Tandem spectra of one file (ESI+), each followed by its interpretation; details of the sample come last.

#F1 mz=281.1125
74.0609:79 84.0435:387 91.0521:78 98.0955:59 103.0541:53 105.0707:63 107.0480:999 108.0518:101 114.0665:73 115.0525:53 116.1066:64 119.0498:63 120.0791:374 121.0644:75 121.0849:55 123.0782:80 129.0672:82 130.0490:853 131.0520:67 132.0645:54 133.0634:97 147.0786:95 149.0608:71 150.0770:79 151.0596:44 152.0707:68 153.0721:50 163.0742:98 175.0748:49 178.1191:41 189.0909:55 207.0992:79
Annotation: Likely formula C13H16N2O5 ([M+H]+, ion C13H17N2O5+). Class: Carboxylic acids and derivatives. This scan alone may not settle the call. It comes off at 0.7 min.
Candidates for C13H16N2O5 [M+H]+, with the chance of each: NC(=O)CCC(NC(=O)Cc1ccc(O)cc1)C(=O)O (in silico): 0.13 | 3-hydroxyphenylacetoylglutamine, NC(=O)CCC(NC(=O)Cc1cccc(O)c1)C(=O)O: 0.04 | something else: 0.83

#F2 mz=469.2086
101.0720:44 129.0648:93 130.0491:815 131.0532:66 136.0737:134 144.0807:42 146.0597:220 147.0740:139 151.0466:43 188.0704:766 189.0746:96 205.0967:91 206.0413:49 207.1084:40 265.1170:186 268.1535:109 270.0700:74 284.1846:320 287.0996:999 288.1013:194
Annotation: Best ion formula, uncertain: C24H29N4O6+. Class: Carboxylic acids and derivatives. This scan alone may not settle the call. It comes off at 0.9 min.

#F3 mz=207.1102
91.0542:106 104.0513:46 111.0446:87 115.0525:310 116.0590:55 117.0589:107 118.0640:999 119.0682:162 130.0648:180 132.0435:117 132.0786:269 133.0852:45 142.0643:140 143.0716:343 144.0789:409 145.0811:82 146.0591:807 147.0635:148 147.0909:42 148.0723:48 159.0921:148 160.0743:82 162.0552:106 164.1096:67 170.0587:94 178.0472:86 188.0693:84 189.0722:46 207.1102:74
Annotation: Mass differences fit C2H5NO2 to 132.0786. Ion formula C9H16N2NaO2+; adduct and structure open. Another ion of the same compound would help confirm this. It comes off at 0.8 min.

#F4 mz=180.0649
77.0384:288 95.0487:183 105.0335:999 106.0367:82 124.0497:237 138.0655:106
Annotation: Mass differences fit C2H5NO2 to 105.0335. Best ion formula, uncertain: C9H10NO3+. This spectrum alone may not be enough to confirm it. It comes off at 0.8 min.

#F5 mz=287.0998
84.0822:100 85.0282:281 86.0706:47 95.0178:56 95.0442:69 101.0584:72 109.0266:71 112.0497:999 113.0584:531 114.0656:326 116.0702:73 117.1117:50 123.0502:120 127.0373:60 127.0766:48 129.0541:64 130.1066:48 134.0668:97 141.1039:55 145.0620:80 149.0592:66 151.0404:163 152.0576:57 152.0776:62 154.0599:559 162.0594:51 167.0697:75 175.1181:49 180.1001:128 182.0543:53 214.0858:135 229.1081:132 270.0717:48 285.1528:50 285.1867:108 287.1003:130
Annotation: Likely Phenylacetylglutamine, NC(=O)CCC(NC(=O)Cc1ccccc1)C(=O)O (C13H16N2O4, [M+Na]+). This scan alone may not settle the call. It comes off at 0.5 min.
Candidates for C13H16N2O4 [M+Na]+, with the chance of each: Phenylacetylglutamine, NC(=O)CCC(NC(=O)Cc1ccccc1)C(=O)O: 0.80 | something else: 0.20

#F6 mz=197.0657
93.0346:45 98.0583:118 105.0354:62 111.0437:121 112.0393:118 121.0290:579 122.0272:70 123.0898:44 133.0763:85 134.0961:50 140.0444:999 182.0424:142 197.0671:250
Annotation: Assigned ions: 140.0444 C5H6N3O2+, 112.0393 C5H6NO2+. Tentatively 1,7-dimethyluric acid, Cn1c(=O)[nH]c2[nH]c(=O)n(C)c2c1=O (C7H8N4O3, [M+H]+). Class: Imidazopyrimidines. It comes off at 0.8 min.
Candidates for C7H8N4O3 [M+H]+, with the chance of each: 1,7-dimethyluric acid, Cn1c(=O)[nH]c2[nH]c(=O)n(C)c2c1=O: 0.60 | 1,3-dimethyluric acid, Cn1c(=O)c2[nH]c(=O)[nH]c2n(C)c1=O: 0.04 | something else: 0.36

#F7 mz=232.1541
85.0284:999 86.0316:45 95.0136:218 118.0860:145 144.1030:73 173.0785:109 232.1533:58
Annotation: Ion formula C11H22NO4+; adduct and structure open. This scan alone may not settle the call. It comes off at 0.5 min.

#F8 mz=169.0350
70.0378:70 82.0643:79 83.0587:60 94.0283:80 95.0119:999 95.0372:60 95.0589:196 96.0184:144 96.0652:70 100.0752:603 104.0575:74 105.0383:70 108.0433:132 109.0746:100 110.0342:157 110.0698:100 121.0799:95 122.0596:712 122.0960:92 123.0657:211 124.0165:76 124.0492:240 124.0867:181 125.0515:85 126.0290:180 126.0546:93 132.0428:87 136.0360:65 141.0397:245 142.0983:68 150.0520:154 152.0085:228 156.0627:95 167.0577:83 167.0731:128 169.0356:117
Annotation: Mass differences fit NH3 to 152.0085, CO to 141.0397, HNCO to 126.0290. Assigned ions: 141.0397 C4H5N4O2+, 126.0290 C4H4N3O2+. Likely formula C5H4N4O3 ([M+H]+, ion C5H5N4O3+). Some main peaks are unassigned, so the spectrum may be mixed. It comes off at 0.4 min.

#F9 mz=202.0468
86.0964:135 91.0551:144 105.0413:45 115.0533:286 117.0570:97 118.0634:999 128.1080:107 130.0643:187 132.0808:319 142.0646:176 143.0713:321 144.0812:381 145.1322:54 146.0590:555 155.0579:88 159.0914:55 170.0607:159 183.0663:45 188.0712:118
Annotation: Best ion formula, uncertain: C9H9NNaO3+. May be an in-source fragment. It comes off at 0.8 min.

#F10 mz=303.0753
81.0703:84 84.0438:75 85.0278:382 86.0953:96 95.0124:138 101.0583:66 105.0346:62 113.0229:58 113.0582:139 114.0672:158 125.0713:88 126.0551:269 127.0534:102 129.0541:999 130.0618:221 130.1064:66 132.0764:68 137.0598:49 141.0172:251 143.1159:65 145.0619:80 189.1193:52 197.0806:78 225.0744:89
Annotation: Small ions: 127.0534 C10H7+, 126.0551 C6H8NO2+, 95.0124 C5H3O2+, 86.0953 C5H12N+, 85.0278 C4H5O2+. Tentative formulas, best first: C10H15N4O5S+, score 0.23. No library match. It comes off at 0.7 min.

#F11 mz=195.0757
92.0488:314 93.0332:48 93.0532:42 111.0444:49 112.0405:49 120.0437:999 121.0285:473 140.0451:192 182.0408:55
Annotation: Mass differences fit C2H5NO2 to 120.0437. Assigned ions: 121.0285 C7H5O2+, 120.0437 C7H6NO+, 92.0488 C6H6N+. Likely 4-Aminohippuric acid, Nc1ccc(C(=O)NCC(=O)O)cc1 (C9H10N2O3, [M+H]+). Class: Benzene and substituted derivatives. It comes off at 0.8 min.
Candidates for C9H10N2O3 [M+H]+, with the chance of each: 4-Aminohippuric acid, Nc1ccc(C(=O)NCC(=O)O)cc1: 0.79 | something else: 0.21

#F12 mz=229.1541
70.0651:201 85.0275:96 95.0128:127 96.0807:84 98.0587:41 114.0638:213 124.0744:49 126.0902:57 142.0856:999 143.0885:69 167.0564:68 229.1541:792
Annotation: Fragments: 142.0856 C7H12NO2+, 95.0128 C5H3O2+, 85.0275 C4H5O2+, 70.0651 C4H8N+. Tentatively Tmap, CC(C(=O)N1CCCC1C(=O)[O-])[N+](C)(C)C (C11H21N2O3, [M]+). It comes off at 0.4 min.
Candidates for C11H20N2O3 [M]+, with the chance of each: Tmap, CC(C(=O)N1CCCC1C(=O)[O-])[N+](C)(C)C: 0.56 | something else: 0.44

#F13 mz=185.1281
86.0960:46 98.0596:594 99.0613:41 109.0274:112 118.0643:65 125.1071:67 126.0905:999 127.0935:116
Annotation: Likely N-[3-(2-oxopyrrolidin-1-yl)propyl]acetamide, CC(=O)NCCCN1CCCC1=O (C9H16N2O2, [M+H]+). Class: Pyrrolidines. It comes off at 0.8 min.
Candidates for C9H16N2O2 [M+H]+, with the chance of each: N-[3-(2-oxopyrrolidin-1-yl)propyl]acetamide, CC(=O)NCCCN1CCCC1=O: 0.76 | something else: 0.24

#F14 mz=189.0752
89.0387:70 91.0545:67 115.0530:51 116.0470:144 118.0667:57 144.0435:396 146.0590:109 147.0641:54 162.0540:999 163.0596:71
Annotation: Best ion formula, uncertain: C8H13O5+. Another ion of the same compound would help confirm this. Some main peaks are unassigned, so the spectrum may be mixed. It comes off at 1.1 min.

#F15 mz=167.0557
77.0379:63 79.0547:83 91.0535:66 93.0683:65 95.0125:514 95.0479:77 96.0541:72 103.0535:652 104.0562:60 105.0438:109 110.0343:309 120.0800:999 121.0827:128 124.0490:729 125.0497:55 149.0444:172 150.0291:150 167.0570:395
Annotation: Mass differences fit NH3 to 150.0291, H2O to 149.0444, HNCO to 124.0490. Main product ions: 150.0291 C6H4N3O2+, 149.0444 C6H5N4O+, 124.0490 C5H6N3O+, 110.0343 C4H4N3O+. Likely formula C6H6N4O2 ([M+H]+, ion C6H7N4O2+). It comes off at 0.4 min.

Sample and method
Species: Homo sapiens
Acquired on: maXis
Material: urine
Treatment: flash freeze
Title: Urine Storage Study 5.16.22
